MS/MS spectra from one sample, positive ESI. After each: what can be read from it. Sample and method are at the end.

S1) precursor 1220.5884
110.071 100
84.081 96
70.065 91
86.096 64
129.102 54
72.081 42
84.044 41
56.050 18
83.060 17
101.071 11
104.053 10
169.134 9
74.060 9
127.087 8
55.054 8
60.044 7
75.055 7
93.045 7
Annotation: Small ions: 169.134 C9H17N2O+, 127.087 C6H11N2O+, 110.071 C5H8N3+, 101.071 C4H9N2O+, 93.045 C5H5N2+, 86.096 C5H12N+, 84.081 C5H10N+, 84.044 C4H6NO+, 83.060 C4H7N2+, 75.055 C2H7N2O+, 74.060 C3H8NO+, 72.081 C4H10N+, 70.065 C4H8N+, 60.044 C2H6NO+, 56.050 C3H6N+, 55.054 C4H7+. Observed at 264 s.

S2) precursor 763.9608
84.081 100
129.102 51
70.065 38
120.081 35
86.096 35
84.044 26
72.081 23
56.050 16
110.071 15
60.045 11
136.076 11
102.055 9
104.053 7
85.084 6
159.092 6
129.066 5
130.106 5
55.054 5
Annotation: Small ions: 159.092 C10H11N2+, 136.076 C8H10NO+, 129.066 C5H9N2O2+, 110.071 C5H8N3+, 102.055 C4H8NO2+, 86.096 C5H12N+, 84.081 C5H10N+, 84.044 C4H6NO+, 72.081 C4H10N+, 70.065 C4H8N+, 60.045 C2H6NO+, 56.050 C3H6N+, 55.054 C4H7+. Observed at 265 s.

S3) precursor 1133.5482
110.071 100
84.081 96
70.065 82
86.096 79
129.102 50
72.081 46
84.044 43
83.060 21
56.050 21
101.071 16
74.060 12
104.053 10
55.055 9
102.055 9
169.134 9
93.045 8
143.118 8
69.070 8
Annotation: Small ions: 169.134 C9H17N2O+, 143.118 C7H15N2O+, 110.071 C5H8N3+, 102.055 C4H8NO2+, 101.071 C4H9N2O+, 93.045 C5H5N2+, 86.096 C5H12N+, 84.081 C5H10N+, 84.044 C4H6NO+, 83.060 C4H7N2+, 74.060 C3H8NO+, 72.081 C4H10N+, 70.065 C4H8N+, 69.070 C5H9+, 56.050 C3H6N+, 55.055 C4H7+. Observed at 270 s.

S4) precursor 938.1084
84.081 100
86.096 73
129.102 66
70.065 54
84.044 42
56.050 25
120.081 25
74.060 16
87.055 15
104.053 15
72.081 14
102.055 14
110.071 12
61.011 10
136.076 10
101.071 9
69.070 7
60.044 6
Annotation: Small ions: 136.076 C8H10NO+, 110.071 C5H8N3+, 102.055 C4H8NO2+, 101.071 C4H9N2O+, 87.055 C3H7N2O+, 86.096 C5H12N+, 84.081 C5H10N+, 84.044 C4H6NO+, 74.060 C3H8NO+, 72.081 C4H10N+, 70.065 C4H8N+, 69.070 C5H9+, 60.044 C2H6NO+, 56.050 C3H6N+. Observed at 275 s.

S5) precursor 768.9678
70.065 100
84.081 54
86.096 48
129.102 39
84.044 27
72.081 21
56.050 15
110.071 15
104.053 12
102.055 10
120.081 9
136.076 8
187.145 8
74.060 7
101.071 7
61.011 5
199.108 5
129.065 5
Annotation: Small ions: 136.076 C8H10NO+, 110.071 C5H8N3+, 102.055 C4H8NO2+, 101.071 C4H9N2O+, 86.096 C5H12N+, 84.081 C5H10N+, 84.044 C4H6NO+, 74.060 C3H8NO+, 72.081 C4H10N+, 70.065 C4H8N+, 56.050 C3H6N+. Observed at 278 s.

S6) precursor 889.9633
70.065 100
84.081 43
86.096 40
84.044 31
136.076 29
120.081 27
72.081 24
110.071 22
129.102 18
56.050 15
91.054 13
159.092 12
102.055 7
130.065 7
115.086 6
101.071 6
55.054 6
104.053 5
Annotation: Small ions: 159.092 C10H11N2+, 136.076 C8H10NO+, 130.065 C9H8N+, 115.086 C5H11N2O+, 110.071 C5H8N3+, 102.055 C4H8NO2+, 101.071 C4H9N2O+, 91.054 C7H7+, 86.096 C5H12N+, 84.081 C5H10N+, 84.044 C4H6NO+, 72.081 C4H10N+, 70.065 C4H8N+, 56.050 C3H6N+, 55.054 C4H7+. Observed at 279 s.

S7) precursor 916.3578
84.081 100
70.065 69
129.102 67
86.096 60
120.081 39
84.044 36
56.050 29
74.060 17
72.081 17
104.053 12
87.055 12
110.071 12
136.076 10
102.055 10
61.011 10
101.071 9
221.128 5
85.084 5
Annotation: Small ions: 136.076 C8H10NO+, 110.071 C5H8N3+, 102.055 C4H8NO2+, 101.071 C4H9N2O+, 87.055 C3H7N2O+, 86.096 C5H12N+, 84.081 C5H10N+, 84.044 C4H6NO+, 74.060 C3H8NO+, 72.081 C4H10N+, 70.065 C4H8N+, 56.050 C3H6N+. Observed at 279 s.

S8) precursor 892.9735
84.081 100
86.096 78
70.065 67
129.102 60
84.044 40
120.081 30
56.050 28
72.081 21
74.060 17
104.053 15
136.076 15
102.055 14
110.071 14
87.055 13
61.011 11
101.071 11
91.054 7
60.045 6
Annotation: Small ions: 136.076 C8H10NO+, 110.071 C5H8N3+, 102.055 C4H8NO2+, 101.071 C4H9N2O+, 91.054 C7H7+, 87.055 C3H7N2O+, 86.096 C5H12N+, 84.081 C5H10N+, 84.044 C4H6NO+, 74.060 C3H8NO+, 72.081 C4H10N+, 70.065 C4H8N+, 60.045 C2H6NO+, 56.050 C3H6N+. Observed at 279 s.

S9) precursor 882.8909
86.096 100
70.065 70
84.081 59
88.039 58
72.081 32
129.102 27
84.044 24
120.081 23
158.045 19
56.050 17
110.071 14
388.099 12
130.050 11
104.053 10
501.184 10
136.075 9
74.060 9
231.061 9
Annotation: Small ions: 158.045 C6H8NO4+, 136.075 C8H10NO+, 130.050 C5H8NO3+, 110.071 C5H8N3+, 88.039 C3H6NO2+, 86.096 C5H12N+, 84.081 C5H10N+, 84.044 C4H6NO+, 74.060 C3H8NO+, 72.081 C4H10N+, 70.065 C4H8N+, 56.050 C3H6N+. Observed at 279 s.

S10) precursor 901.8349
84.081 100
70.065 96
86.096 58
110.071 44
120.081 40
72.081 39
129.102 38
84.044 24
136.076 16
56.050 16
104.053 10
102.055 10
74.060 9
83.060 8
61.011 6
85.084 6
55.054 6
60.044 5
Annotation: Small ions: 136.076 C8H10NO+, 110.071 C5H8N3+, 102.055 C4H8NO2+, 86.096 C5H12N+, 84.081 C5H10N+, 84.044 C4H6NO+, 83.060 C4H7N2+, 74.060 C3H8NO+, 72.081 C4H10N+, 70.065 C4H8N+, 60.044 C2H6NO+, 56.050 C3H6N+, 55.054 C4H7+. Observed at 283 s.

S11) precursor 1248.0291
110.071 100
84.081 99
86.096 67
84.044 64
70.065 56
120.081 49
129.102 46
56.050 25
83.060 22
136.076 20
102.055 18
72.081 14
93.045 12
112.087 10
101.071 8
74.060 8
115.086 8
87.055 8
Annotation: Small ions: 136.076 C8H10NO+, 115.086 C5H11N2O+, 112.087 C5H10N3+, 110.071 C5H8N3+, 102.055 C4H8NO2+, 101.071 C4H9N2O+, 93.045 C5H5N2+, 87.055 C3H7N2O+, 86.096 C5H12N+, 84.081 C5H10N+, 84.044 C4H6NO+, 83.060 C4H7N2+, 74.060 C3H8NO+, 72.081 C4H10N+, 70.065 C4H8N+, 56.050 C3H6N+. Observed at 287 s.

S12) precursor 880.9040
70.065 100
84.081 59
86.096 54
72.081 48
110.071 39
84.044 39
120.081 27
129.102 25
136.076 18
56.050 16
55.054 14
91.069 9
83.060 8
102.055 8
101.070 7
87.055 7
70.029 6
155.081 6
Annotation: Small ions: 155.081 C7H11N2O2+, 136.076 C8H10NO+, 110.071 C5H8N3+, 102.055 C4H8NO2+, 101.070 C4H9N2O+, 87.055 C3H7N2O+, 86.096 C5H12N+, 84.081 C5H10N+, 84.044 C4H6NO+, 83.060 C4H7N2+, 72.081 C4H10N+, 70.065 C4H8N+, 70.029 C3H4NO+, 56.050 C3H6N+, 55.054 C4H7+. Observed at 288 s.

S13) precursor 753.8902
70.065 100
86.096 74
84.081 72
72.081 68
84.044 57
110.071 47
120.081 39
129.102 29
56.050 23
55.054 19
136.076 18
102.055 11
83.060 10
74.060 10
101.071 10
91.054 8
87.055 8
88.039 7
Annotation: Small ions: 136.076 C8H10NO+, 110.071 C5H8N3+, 102.055 C4H8NO2+, 101.071 C4H9N2O+, 91.054 C7H7+, 88.039 C3H6NO2+, 87.055 C3H7N2O+, 86.096 C5H12N+, 84.081 C5H10N+, 84.044 C4H6NO+, 83.060 C4H7N2+, 74.060 C3H8NO+, 72.081 C4H10N+, 70.065 C4H8N+, 56.050 C3H6N+, 55.054 C4H7+. Observed at 288 s.

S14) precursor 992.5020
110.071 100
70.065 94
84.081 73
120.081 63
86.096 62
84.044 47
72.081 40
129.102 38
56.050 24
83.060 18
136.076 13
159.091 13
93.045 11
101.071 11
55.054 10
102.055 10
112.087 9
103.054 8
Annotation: Small ions: 159.091 C10H11N2+, 136.076 C8H10NO+, 112.087 C5H10N3+, 110.071 C5H8N3+, 103.054 C8H7+, 102.055 C4H8NO2+, 101.071 C4H9N2O+, 93.045 C5H5N2+, 86.096 C5H12N+, 84.081 C5H10N+, 84.044 C4H6NO+, 83.060 C4H7N2+, 72.081 C4H10N+, 70.065 C4H8N+, 56.050 C3H6N+, 55.054 C4H7+. Observed at 288 s.

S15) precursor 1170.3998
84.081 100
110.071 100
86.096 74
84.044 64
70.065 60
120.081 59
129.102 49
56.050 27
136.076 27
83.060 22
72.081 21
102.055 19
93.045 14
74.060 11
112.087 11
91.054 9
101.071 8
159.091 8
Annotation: Small ions: 159.091 C10H11N2+, 136.076 C8H10NO+, 112.087 C5H10N3+, 110.071 C5H8N3+, 102.055 C4H8NO2+, 101.071 C4H9N2O+, 93.045 C5H5N2+, 91.054 C7H7+, 86.096 C5H12N+, 84.081 C5H10N+, 84.044 C4H6NO+, 83.060 C4H7N2+, 74.060 C3H8NO+, 72.081 C4H10N+, 70.065 C4H8N+, 56.050 C3H6N+. Observed at 289 s.

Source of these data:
Species: Mus musculus
Instrument: Q Exactive
Material: liver
Genotype: wild type
Extract: 70% methanol
Study: BAAT knockout mouse metabolome
